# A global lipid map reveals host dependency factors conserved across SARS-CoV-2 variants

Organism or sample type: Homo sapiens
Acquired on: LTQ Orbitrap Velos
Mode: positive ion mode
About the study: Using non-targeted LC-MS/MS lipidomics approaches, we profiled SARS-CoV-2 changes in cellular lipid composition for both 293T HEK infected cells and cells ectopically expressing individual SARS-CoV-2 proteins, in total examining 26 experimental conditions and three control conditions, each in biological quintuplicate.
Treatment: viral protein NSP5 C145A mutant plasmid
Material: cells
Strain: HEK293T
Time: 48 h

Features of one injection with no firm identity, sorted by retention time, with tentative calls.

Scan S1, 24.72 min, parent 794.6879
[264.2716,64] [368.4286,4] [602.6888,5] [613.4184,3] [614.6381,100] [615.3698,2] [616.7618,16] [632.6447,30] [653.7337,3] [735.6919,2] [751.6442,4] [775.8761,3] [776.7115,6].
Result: Composition C48H92NO7+; not identified further. This scan alone may not settle the call.

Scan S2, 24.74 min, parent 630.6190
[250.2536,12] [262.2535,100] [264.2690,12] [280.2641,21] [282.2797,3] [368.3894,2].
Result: Tentatively the lipid Cer 42:2;O2 (C42H81NO3, [M+H-H2O]+).

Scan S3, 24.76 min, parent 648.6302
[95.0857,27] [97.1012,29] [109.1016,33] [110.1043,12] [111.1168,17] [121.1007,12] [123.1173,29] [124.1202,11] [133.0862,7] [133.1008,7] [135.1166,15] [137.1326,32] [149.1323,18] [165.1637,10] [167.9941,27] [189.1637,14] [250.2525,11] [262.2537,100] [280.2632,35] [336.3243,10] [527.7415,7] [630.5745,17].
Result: Probably Cer 42:2;O2, C42H81NO3, as [M+H]+.

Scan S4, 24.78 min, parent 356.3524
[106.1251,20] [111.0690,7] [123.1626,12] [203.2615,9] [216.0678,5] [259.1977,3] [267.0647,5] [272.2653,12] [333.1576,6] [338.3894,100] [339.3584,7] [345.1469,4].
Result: Composition C22H46NO2+; not identified further. Much of the strong signal is not assigned to this ion.

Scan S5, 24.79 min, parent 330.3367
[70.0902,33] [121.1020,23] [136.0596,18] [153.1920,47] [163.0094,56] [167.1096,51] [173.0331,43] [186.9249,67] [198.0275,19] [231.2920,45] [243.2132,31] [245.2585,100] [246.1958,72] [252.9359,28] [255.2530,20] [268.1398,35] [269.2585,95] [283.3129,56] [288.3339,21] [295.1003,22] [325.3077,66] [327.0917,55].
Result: Tentative composition C20H44NO2+. Much of the strong signal is not assigned to this ion.

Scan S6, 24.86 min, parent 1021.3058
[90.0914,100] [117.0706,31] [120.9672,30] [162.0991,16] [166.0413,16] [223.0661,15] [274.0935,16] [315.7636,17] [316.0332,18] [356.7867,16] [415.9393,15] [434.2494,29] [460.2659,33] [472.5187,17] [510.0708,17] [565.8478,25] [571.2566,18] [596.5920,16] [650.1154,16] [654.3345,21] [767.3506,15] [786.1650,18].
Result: Low-mass fragments fit 117.0706 C9H9+, 90.0914 C4H12NO+. No confident formula. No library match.

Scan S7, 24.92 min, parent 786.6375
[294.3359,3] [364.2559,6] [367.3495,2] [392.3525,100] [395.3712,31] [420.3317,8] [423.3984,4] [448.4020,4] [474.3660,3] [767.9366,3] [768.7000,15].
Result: Tentatively the lipid PE 40:0 (C45H90NO8P, [M+H-H2O]+).

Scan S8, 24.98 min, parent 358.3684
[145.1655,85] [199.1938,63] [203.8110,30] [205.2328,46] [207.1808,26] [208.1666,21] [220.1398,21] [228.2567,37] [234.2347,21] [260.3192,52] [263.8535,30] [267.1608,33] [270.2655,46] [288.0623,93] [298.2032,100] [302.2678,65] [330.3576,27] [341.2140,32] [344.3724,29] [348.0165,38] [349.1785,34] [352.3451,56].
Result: Tentative composition C22H48NO2+. Much of the strong signal is not assigned to this ion.

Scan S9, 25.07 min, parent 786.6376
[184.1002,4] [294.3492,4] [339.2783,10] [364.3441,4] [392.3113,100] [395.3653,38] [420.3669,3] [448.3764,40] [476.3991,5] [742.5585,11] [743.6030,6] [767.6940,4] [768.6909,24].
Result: Tentative composition C45H89NO7P+.

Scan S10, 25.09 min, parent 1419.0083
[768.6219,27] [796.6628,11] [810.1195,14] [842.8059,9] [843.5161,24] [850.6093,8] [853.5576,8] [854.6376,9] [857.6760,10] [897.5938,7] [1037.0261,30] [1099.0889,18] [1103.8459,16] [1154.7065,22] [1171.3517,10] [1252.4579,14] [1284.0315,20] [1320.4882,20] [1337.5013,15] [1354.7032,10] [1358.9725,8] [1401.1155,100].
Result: Tentative composition C77H146NO17P2+. Much of the strong signal is not assigned to this ion.

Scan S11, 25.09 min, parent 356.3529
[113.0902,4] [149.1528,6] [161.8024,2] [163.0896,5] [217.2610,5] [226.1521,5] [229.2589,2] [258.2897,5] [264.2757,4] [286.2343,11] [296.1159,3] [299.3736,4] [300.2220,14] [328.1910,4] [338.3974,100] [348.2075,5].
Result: Tentative composition C22H46NO2+. Much of the strong signal is not assigned to this ion.

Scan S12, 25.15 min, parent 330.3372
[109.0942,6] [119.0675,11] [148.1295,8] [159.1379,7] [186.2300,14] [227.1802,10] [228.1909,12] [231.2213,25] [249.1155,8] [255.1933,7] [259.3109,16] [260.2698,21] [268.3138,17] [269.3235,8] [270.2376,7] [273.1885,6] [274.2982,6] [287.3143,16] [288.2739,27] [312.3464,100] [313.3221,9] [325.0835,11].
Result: Tentative composition C20H44NO2+. Much of the strong signal is not assigned to this ion.

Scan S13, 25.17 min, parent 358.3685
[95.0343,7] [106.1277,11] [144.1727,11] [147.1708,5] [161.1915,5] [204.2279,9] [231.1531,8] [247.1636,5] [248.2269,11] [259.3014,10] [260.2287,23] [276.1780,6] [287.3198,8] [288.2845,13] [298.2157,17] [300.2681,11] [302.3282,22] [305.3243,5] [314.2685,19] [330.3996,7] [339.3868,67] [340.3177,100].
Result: Tentative composition C22H48NO2+. Much of the strong signal is not assigned to this ion.

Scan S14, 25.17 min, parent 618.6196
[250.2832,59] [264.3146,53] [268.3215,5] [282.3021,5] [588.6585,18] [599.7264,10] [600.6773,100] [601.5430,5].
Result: Tentative composition C41H80NO2+. This scan alone may not settle the call. Much of the strong signal is not assigned to this ion.

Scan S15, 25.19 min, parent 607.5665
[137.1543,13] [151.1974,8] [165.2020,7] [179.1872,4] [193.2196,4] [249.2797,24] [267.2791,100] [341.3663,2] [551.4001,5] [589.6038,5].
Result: Composition C39H75O4+; not identified further. This scan alone may not settle the call. Much of the strong signal is not assigned to this ion.

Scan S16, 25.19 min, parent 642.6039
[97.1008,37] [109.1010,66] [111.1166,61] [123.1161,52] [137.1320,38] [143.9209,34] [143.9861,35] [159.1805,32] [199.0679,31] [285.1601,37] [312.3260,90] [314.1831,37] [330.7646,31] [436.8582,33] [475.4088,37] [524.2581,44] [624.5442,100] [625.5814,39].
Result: Composition C39H80NO5+; not identified further.

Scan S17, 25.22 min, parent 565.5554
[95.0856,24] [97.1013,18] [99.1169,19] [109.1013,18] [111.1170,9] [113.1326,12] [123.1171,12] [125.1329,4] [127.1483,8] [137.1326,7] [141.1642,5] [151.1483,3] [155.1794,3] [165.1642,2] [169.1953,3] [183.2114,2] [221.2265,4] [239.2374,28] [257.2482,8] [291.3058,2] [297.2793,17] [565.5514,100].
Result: Low-mass fragments fit 123.1171 C9H15+, 109.1013 C8H13+, 99.1169 C7H15+, 97.1013 C7H13+, 95.0856 C7H11+. Ranked ion formulas (unconfirmed): C37H73O3+ 0.90. The first would be C37H72O3 as [M+H]+. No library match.

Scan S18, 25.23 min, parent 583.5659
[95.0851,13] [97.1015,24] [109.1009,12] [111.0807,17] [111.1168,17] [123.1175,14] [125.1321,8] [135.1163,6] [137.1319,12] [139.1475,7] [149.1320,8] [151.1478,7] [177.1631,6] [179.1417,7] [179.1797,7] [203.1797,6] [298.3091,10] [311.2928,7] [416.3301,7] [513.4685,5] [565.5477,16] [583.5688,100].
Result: Tentative composition C37H75O4+. This scan alone may not settle the call.

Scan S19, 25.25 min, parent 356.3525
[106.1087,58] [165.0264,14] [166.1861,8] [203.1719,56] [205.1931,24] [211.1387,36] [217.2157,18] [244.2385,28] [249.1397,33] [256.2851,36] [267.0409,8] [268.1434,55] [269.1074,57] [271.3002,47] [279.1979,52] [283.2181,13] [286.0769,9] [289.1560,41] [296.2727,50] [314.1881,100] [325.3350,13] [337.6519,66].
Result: Tentative composition C22H46NO2+. Much of the strong signal is not assigned to this ion.

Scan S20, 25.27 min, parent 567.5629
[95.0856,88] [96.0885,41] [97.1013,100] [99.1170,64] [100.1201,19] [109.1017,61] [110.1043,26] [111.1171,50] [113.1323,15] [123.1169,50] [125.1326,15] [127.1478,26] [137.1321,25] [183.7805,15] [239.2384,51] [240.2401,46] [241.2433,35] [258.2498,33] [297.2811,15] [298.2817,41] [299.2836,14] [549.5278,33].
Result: Low-mass fragments fit 111.1171 C8H15+, 109.1017 C8H13+, 99.1170 C7H15+, 97.1013 C7H13+, 95.0856 C7H11+. Ranked ion formulas (unconfirmed): C39H71N2+ 0.13. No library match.

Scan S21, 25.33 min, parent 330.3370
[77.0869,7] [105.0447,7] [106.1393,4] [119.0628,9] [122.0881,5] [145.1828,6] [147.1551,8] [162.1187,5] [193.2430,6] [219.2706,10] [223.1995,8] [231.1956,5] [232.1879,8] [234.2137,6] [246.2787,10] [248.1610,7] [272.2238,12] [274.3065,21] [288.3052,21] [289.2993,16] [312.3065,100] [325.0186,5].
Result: Tentative composition C20H44NO2+. Much of the strong signal is not assigned to this ion.

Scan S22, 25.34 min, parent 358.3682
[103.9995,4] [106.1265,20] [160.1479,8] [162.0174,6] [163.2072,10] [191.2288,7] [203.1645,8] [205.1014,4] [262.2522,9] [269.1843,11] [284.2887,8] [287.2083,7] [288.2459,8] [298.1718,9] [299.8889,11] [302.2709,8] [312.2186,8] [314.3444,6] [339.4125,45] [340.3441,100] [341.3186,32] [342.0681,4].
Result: Tentative composition C22H48NO2+.
